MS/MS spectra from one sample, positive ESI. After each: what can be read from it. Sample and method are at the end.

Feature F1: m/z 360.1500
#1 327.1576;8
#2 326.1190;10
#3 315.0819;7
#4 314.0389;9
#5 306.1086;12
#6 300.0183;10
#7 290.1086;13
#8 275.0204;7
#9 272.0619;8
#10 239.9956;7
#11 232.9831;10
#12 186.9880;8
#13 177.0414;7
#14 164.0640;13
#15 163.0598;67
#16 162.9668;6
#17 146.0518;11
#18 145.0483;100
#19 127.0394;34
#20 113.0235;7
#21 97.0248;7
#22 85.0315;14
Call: Composition C12H26NO11+; not identified further. Retention time: 20 s.

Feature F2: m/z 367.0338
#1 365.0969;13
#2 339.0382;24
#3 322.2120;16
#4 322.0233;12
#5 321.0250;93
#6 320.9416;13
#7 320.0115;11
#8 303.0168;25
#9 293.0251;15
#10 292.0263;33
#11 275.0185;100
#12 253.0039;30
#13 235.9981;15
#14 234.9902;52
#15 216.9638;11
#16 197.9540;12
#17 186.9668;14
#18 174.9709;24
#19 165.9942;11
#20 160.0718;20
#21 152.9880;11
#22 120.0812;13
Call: Neutral losses: CO to 339.0382, CH2O2 + H2O to 303.0168, C5H8O4 to 234.9902. By mass alone: 120.0812 C8H10N+. Retention time: 34 s.

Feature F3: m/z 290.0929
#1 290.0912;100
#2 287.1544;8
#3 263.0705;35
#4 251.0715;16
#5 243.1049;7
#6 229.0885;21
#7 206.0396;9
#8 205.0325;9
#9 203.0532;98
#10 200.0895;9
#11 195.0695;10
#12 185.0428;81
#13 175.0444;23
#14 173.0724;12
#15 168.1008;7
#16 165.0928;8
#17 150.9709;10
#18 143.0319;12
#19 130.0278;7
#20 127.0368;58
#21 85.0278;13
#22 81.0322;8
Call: Ion C10H18NaO8+, likely [M+Na]+ of C10H18O8; structure open. The selected precursor is its M+1 isotope peak. (p = 0.73). Retention time: 35 s.

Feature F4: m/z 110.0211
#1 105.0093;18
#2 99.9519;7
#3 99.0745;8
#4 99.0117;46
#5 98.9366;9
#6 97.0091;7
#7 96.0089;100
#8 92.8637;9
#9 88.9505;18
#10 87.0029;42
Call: Likely magnesium adduct ion: MgC2H4N3O+. This scan alone may not settle the call. (p = 0.90). Retention time: 74 s.

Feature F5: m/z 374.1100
#1 372.1223;4
#2 367.1118;2
#3 367.0689;2
#4 364.1137;3
#5 362.2590;2
#6 327.1601;5
#7 312.9848;2
#8 257.0376;2
#9 239.0360;3
#10 227.0679;2
#11 185.0624;3
#12 150.0947;3
#13 149.0613;3
#14 148.0530;11
#15 147.0436;100 C9H7O2+
#16 147.0090;3
#17 143.0031;3
#18 140.0438;3
#19 124.0413;3
#20 119.0468;11
#21 119.0311;2
Call: Ion formula probably C15H20NO10+. Another ion of the same compound would help confirm this. (p = 0.72). Retention time: 82 s.

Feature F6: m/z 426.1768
#1 426.1786;39 C20H28NO9+ (precursor)
#2 408.1065;3
#3 325.0684;3
#4 265.9833;3
#5 265.1253;9
#6 264.1234;100 C14H18NO4+
#7 250.0893;3
#8 250.0087;3
#9 246.1082;7
#10 232.0440;3
#11 229.0681;4
#12 225.0968;3
#13 220.0956;11 C12H14NO3+
#14 219.0997;4
#15 205.0749;11
#16 199.0532;3
#17 183.0695;3
#18 160.0798;3
#19 147.0445;12 C9H7O2+
#20 129.0579;3
#21 119.0495;5 C8H7O+
#22 80.0304;7
Call: Ion C20H28NO9+, likely [M+H]+ of C20H27NO9; structure open. (p = 0.82). Retention time: 84 s.

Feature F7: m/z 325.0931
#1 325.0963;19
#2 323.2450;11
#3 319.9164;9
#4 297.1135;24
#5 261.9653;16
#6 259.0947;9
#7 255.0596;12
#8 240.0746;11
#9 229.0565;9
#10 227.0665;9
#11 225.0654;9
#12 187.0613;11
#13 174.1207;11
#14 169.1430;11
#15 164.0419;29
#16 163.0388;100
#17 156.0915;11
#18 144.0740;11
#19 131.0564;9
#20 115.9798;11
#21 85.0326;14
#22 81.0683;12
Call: Ion formula probably C15H17O8+. This scan alone may not settle the call. Much of the strong signal is not assigned to this ion. Retention time: 89 s.

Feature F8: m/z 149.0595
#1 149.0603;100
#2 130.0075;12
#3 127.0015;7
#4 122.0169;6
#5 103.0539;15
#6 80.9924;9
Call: Ion C9H9O2+, likely [M+H]+ of C9H8O2; structure open. Retention time: 103 s.

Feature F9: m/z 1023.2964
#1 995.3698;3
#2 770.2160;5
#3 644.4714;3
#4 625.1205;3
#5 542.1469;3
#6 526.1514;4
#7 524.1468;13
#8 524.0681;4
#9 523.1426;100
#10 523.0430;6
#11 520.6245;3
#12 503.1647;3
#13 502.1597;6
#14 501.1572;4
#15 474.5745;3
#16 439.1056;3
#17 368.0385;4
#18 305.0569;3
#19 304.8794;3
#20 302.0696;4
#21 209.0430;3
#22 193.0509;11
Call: Composition C44H56NaO26+; not identified further. Another ion of the same compound would help confirm this. Much of the strong signal is not assigned to this ion. Retention time: 105 s.

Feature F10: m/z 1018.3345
#1 919.2971;10
#2 839.2526;18 C34H47O24+
#3 770.1680;10 C28H36NO24+
#4 552.7674;10
#5 524.1467;22
#6 523.1465;99
#7 520.6408;27
#8 517.1232;9
#9 502.1628;10
#10 501.1563;49 C29H25O8+
#11 500.7188;10
#12 382.9832;10
#13 371.1587;11
#14 366.0006;9
#15 357.0785;11 C22H13O5+
#16 355.1019;17 C16H19O9+
#17 238.0326;9
#18 215.0258;16
#19 207.0643;27 C11H11O4+
#20 193.0503;100 C10H9O4+
#21 190.0823;13
#22 147.0440;10 C9H7O2+
Call: Tentatively COc1cc2ccc(=O)oc2cc1OC1OC(COC2OC(C)C(O)C(O)C2O)C(O)C(O)C1O or a related isomer (C22H28O13, [2M+NH4]+). Another ion of the same compound would help confirm this. (p = 0.51). Retention time: 105 s.

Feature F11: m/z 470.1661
#1 468.1932;13
#2 468.1412;4
#3 468.0915;3
#4 467.1859;15
#5 423.0004;3
#6 338.1268;3
#7 289.0566;4
#8 233.0306;4
#9 231.1100;4
#10 222.0771;8 C11H12NO4+
#11 219.1235;4 C10H19O5+
#12 216.9722;3
#13 207.0541;5
#14 200.1048;3
#15 196.9942;3
#16 177.0760;14
#17 176.0703;100 C10H10NO2+
#18 170.0949;4
#19 170.0144;3
#20 157.0878;3
#21 145.0245;3
#22 133.0497;3
Call: Ion formula probably C21H28NO11+. This scan alone may not settle the call. (p = 0.65). Retention time: 112 s.

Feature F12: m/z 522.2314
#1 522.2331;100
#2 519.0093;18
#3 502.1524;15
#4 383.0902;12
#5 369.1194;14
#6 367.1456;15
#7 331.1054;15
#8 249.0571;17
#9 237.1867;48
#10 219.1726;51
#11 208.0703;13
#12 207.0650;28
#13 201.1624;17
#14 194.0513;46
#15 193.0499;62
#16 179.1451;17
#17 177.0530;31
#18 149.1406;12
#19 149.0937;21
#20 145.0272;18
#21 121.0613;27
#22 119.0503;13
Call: By mass alone: 149.1406 C5H17N4O+. Retention time: 131 s.

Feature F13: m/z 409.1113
#1 409.1122;100 C17H22NaO10+ (precursor)
#2 401.0825;3
#3 391.2566;3
#4 364.7321;3
#5 346.1251;3
#6 339.2210;3
#7 324.0708;5
#8 323.0747;54
#9 315.7076;3
#10 305.0614;3 C13H14NaO7+
#11 246.1125;9
#12 239.0105;3
#13 234.0451;3
#14 233.0540;3
#15 229.0717;3 C10H13O6+
#16 212.0887;3
#17 179.0170;3 C3H8NaO7+
#18 177.0333;3
#19 141.9555;4
#20 139.0823;4
#21 122.0278;3
#22 121.0303;5
Call: Ion formula probably C17H22NaO10+. This scan alone may not settle the call. (p = 0.81). Retention time: 135 s.

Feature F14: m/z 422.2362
#1 413.6752;6
#2 385.1905;7
#3 326.0872;7
#4 310.9656;7
#5 271.0770;6
#6 243.2056;6
#7 243.1568;65
#8 225.1479;100 C13H21O3+
#9 225.1139;10 C12H17O4+
#10 207.1379;60 C13H19O2+
#11 189.1236;8
#12 179.1433;43 C12H19O+
#13 169.0870;7 C9H13O3+
#14 168.0766;7
#15 167.0694;28 C9H11O3+
#16 162.0676;7
#17 161.1345;16
#18 151.0752;8 C9H11O2+
#19 141.0721;6
#20 135.0648;7 C5H11O4+
#21 134.0579;14
#22 121.1034;8
Call: Ion C19H36NO9+, likely [M+NH4]+ of C19H32O9; structure open. (p = 0.88). Retention time: 138 s.

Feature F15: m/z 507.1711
#1 467.1839;6
#2 463.1288;8
#3 427.2171;6
#4 425.1975;7
#5 375.1254;8
#6 317.1368;6 C18H21O5+
#7 285.1269;7
#8 281.0780;6
#9 263.0909;16 C14H15O5+
#10 245.0828;7 C14H13O4+
#11 222.9750;6
#12 214.0780;11
#13 213.0770;100 C10H13O5+
#14 211.0969;6 C11H15O4+
#15 207.0636;12
#16 195.0654;22 C10H11O4+
#17 195.0405;6
#18 180.0395;6
#19 151.0399;10 C8H7O3+
#20 133.0983;7
#21 132.0986;6
#22 109.8785;8
Call: Ion formula probably C21H31O14+. (p = 0.60). Retention time: 142 s.

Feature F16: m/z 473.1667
#1 471.2032;3
#2 471.1413;4
#3 369.1171;7 C17H21O9+
#4 251.0644;2
#5 226.0796;3
#6 225.0764;9 C11H13O5+
#7 224.0661;8
#8 223.0600;44 C11H11O5+
#9 209.0706;2
#10 208.0679;8
#11 207.0654;100 C11H11O4+
#12 193.0526;2
#13 190.0294;5
#14 176.0430;2
#15 175.1125;2
#16 175.0411;21
#17 162.0283;3
#18 148.0482;2
#19 147.0470;6
#20 145.0479;3
#21 127.0390;3
#22 121.0527;2
Call: Ion C21H29O12+, likely [M+H]+ of C21H28O12; structure open. This scan alone may not settle the call. (p = 0.91). Retention time: 143 s.
Structure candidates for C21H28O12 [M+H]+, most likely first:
  COc1cc(C=CC(=O)OCC2OC(OC(C)(C)C(=O)O)C(O)C(O)C2O)cc(OC)c1O: 0.46
  something else: 0.54

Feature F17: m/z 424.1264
#1 424.1244;3 C19H22NO10+ (precursor)
#2 422.1811;100
#3 422.1081;2
#4 406.1646;4
#5 261.1282;7
#6 260.1285;37 C15H18NO3+
#7 243.1236;23
#8 242.1187;87 C15H16NO2+
#9 227.0911;5 C11H15O5+
#10 224.1050;4
#11 218.1172;3
#12 203.0695;3
#13 200.0662;2
#14 189.0773;4 C8H13O5+
#15 188.0707;51 C11H10NO2+
#16 187.8208;2
#17 176.0701;11 C10H10NO2+
#18 171.0845;2
#19 162.0563;4 C9H8NO2+
#20 145.0490;3
#21 81.0336;3
#22 79.0655;3
Call: Ion formula probably C19H22NO10+. This scan alone may not settle the call. (p = 0.66). Retention time: 150 s.

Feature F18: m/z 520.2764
#1 467.2221;16
#2 427.2105;12
#3 355.1123;9
#4 293.1462;9
#5 289.0441;13
#6 249.0595;16 C9H13O8+
#7 221.1014;9 C9H17O6+
#8 220.1761;9
#9 219.1744;100 C15H23O+
#10 201.1649;35 C15H21+
#11 191.1847;14
#12 175.1506;8
#13 161.1324;8 C12H17+
#14 159.1181;13 C12H15+
#15 147.0392;8
#16 145.1049;19
#17 145.0482;16
#18 135.1174;17 C10H15+
#19 127.0377;15
#20 125.0961;11 C8H13O+
#21 105.0181;11 C3H5O4+
#22 87.0096;9
Call: Ion formula probably C24H42NO11+. (p = 0.84). Retention time: 167 s.

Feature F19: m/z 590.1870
#1 590.1903;50 C28H32NO13+ (precursor)
#2 588.2584;6
#3 542.5402;8
#4 489.0078;5
#5 481.0959;12 C21H21O13+
#6 473.2185;5
#7 463.0877;6 C21H19O12+
#8 451.1254;5 C21H23O11+
#9 385.1330;6 C14H25O12+
#10 338.0744;5 C11H16NO11+
#11 337.1074;11 C20H17O5+
#12 245.0901;6
#13 240.0720;5 C7H14NO8+
#14 223.0784;7
#15 222.0767;100 C11H12NO4+
#16 220.1201;6 C9H18NO5+
#17 209.0653;6
#18 208.0635;7
#19 207.0582;68
#20 175.0376;20
#21 147.0469;5
#22 105.0338;6 C7H5O+
Call: Ion C28H32NO13+, likely [M+H]+ of C28H31NO13; structure open. This scan alone may not settle the call. (p = 0.84). Retention time: 174 s.

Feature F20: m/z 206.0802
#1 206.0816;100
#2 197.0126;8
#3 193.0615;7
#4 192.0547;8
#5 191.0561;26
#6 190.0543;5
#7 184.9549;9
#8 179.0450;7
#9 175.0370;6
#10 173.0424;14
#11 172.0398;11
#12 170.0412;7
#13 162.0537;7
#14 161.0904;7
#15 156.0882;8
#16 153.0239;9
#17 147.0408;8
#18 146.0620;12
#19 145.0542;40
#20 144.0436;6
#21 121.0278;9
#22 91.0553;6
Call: Composition C11H12NO3+; not identified further. This scan alone may not settle the call. Retention time: 192 s.

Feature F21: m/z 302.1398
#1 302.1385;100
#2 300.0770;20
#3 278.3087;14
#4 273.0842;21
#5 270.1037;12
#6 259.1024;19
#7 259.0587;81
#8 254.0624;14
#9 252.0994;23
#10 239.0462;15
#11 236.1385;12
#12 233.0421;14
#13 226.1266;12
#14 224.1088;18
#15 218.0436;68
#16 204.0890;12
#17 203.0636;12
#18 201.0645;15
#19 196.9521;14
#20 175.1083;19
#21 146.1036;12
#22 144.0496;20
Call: Ion formula probably C17H20NO4+. This scan alone may not settle the call. Much of the strong signal is not assigned to this ion. Retention time: 198 s.

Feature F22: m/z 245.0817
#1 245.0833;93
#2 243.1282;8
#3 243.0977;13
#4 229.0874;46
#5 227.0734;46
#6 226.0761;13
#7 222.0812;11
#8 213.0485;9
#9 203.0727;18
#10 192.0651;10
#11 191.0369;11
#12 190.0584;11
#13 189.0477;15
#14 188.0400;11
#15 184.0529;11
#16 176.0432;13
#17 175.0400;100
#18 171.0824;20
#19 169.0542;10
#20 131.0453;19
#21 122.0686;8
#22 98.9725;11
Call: Ion C14H13O4+, likely [M+H]+ of C14H12O4; structure open. Retention time: 198 s.

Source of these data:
Source: Citrus sinensis
MS platform: maXis 4G
Study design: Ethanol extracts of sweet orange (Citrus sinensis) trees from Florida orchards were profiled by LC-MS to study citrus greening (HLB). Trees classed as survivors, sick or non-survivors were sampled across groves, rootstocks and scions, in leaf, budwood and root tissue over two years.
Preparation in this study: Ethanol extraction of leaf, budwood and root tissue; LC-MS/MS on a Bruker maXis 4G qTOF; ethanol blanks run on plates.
Run details: setting: orchard grove; genotype: rootstock Swingle; material: Roots; extract: ethanol; strain: Valencia scion; disease rating: 3; health: Sick
Title: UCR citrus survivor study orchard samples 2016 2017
